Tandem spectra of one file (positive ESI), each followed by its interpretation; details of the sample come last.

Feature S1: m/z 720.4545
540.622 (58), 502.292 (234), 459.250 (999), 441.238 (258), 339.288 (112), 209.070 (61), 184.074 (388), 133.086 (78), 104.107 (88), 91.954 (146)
Low-mass fragments fit 104.107 C5H14NO+. Formula: undetermined. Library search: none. Observed at 4.8 min. CE 27.5.

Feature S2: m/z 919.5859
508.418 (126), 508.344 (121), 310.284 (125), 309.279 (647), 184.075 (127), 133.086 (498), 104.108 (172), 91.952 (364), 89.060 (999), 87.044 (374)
Low-mass fragments fit 104.108 C5H14NO+, 89.060 C4H9O2+, 87.044 C4H7O2+. Commonly read as 104.108 (choline), 89.060 (polyethylene glycol unit), though other structures fit. Formula: undetermined. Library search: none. Observed at 4.8 min. CE 27.5.

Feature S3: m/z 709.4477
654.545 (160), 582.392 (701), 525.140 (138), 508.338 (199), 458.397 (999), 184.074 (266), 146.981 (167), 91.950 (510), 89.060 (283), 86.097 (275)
Low-mass fragments fit 89.060 C4H9O2+, 86.097 C5H12N+. Commonly read as 89.060 (polyethylene glycol unit), though other structures fit. Formula: undetermined. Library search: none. Observed at 4.9 min. CE 27.5.

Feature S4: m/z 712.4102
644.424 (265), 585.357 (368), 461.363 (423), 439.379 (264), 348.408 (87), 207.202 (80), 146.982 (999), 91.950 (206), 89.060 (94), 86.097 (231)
Low-mass fragments fit 89.060 C4H9O2+, 86.097 C5H12N+. Commonly read as 86.097 (leucine or isoleucine immonium), though other structures fit. Formula: undetermined. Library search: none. Observed at 4.9 min. CE 27.5.

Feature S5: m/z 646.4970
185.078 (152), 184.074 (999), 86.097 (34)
Tentatively the lipid SM 30:2;O2 (C35H69N2O6P, [M+H]+). What was isolated is the M+1 isotope of that ion. Estimated probability 0.68. Observed at 5.0 min. CE 27.5.

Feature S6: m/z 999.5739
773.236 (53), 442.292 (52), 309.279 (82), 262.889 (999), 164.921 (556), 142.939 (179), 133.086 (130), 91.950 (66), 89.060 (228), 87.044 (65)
Low-mass fragments fit 89.060 C4H9O2+, 87.044 C4H7O2+. Commonly read as 89.060 (polyethylene glycol unit), though other structures fit. Formula: undetermined. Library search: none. Observed at 5.1 min. CE 27.5.

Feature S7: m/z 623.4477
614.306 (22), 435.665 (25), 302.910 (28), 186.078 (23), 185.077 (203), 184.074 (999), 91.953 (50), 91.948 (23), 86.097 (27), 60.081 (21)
Ion formula C32H65NO8P+; adduct and structure open. What was isolated is the M+1 isotope of that ion. Estimated probability 0.98. Observed at 5.2 min. CE 27.5.

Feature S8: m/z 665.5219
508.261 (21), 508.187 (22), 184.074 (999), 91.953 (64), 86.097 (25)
Likely the lipid SM 30:0;O3 (C35H73N2O7P, [M+H]+). Estimated probability 0.71. Observed at 5.2 min. CE 27.5.
Peak assignments: 184.074: C5H15NO4P+

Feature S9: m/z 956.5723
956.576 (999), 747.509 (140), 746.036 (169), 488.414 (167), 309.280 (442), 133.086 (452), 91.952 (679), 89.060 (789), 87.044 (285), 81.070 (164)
Low-mass fragments fit 89.060 C4H9O2+, 87.044 C4H7O2+, 81.070 C6H9+. Commonly read as 89.060 (polyethylene glycol unit), though other structures fit. Formula: undetermined. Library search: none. Observed at 5.3 min. CE 27.5.

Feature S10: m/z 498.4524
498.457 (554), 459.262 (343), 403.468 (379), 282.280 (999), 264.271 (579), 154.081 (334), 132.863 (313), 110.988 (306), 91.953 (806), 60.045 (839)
Tentative composition C30H60NO4+. Observed at 5.4 min. CE 27.5.

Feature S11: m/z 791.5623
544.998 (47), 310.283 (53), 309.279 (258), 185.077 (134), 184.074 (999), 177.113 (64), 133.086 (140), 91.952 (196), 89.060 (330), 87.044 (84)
Tentative composition C42H81NO10P+. Likely class: Glycerophospholipids. What was isolated is the M+1 isotope of that ion. Estimated probability 0.79. The spectrum may be mixed. Observed at 5.5 min. CE 27.5.

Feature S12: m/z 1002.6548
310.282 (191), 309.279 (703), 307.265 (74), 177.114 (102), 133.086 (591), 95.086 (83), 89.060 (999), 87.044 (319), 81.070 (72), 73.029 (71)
Low-mass fragments fit 95.086 C7H11+, 89.060 C4H9O2+, 87.044 C4H7O2+, 81.070 C6H9+, 73.029 C3H5O2+. Commonly read as 89.060 (polyethylene glycol unit), though other structures fit. Formula: undetermined. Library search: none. The spectrum may be mixed. Observed at 5.6 min. CE 27.5.

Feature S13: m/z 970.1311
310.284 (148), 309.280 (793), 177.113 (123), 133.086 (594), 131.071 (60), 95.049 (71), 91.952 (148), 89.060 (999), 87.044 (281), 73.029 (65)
Low-mass fragments fit 89.060 C4H9O2+, 87.044 C4H7O2+, 73.029 C3H5O2+. Commonly read as 89.060 (polyethylene glycol unit), though other structures fit. Formula: undetermined. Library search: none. The spectrum may be mixed. Observed at 5.6 min. CE 27.5.

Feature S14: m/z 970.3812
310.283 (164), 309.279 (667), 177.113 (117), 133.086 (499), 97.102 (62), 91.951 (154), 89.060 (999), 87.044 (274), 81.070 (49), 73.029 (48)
Low-mass fragments fit 97.102 C7H13+, 89.060 C4H9O2+, 87.044 C4H7O2+. Commonly read as 89.060 (polyethylene glycol unit), though other structures fit. Formula: undetermined. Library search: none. The spectrum may be mixed. Observed at 5.6 min. CE 27.5.

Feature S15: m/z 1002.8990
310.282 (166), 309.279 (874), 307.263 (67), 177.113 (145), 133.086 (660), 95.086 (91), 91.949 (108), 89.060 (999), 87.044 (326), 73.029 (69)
Low-mass fragments fit 95.086 C7H11+, 89.060 C4H9O2+, 87.044 C4H7O2+, 73.029 C3H5O2+. Commonly read as 89.060 (polyethylene glycol unit), though other structures fit. Formula: undetermined. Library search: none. The spectrum may be mixed. Observed at 5.6 min. CE 27.5.

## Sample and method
Sample origin: Mus musculus
Mass spectrometer: Thermo Q Exactive Orbitrap
Treatment: vehicle
Material: blood plasma
Medium: linoleic acid-enriched diet
Sample metadata: sample source: Plasma; diet: LA; chromatography: Reversed phase; Thermo Acclaim C30 (150 x 2.1mm,3um)
Study: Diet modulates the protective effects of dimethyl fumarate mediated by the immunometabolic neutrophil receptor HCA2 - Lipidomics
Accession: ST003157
